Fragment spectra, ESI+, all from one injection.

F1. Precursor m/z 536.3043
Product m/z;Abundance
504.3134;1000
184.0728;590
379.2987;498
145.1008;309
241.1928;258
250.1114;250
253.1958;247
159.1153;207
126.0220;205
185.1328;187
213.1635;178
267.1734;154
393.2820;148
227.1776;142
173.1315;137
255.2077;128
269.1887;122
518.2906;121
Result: Fragments with one fitting formula: 145.1008 C11H13+. Retention 4.7 min.

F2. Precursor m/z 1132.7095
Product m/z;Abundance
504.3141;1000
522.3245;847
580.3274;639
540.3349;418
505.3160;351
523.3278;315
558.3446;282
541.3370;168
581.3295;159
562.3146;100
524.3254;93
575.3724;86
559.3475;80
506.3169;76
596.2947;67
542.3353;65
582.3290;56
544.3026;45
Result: Composition C58H106N3O14S2+; not identified further. Another ion of the same compound would help confirm this. Some main peaks are unassigned, so the spectrum may be mixed. Retention 4.7 min.

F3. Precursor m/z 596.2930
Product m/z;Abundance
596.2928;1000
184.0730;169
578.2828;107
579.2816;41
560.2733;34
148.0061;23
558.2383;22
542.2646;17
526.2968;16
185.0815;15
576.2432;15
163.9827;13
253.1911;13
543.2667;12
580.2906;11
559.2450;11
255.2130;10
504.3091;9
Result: Neutral losses: H2O to 578.2828, 2 H2O to 560.2733. Retention 4.7 min.

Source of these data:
Study organism: Chordata
Mass spectrometer: maXis
Method: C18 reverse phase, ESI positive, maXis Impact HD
Animal group: reptile
Material: feces (bile acid extract)
Extract: methanol (100%)
Health: no disease reported
Study: TEST Bile Acids
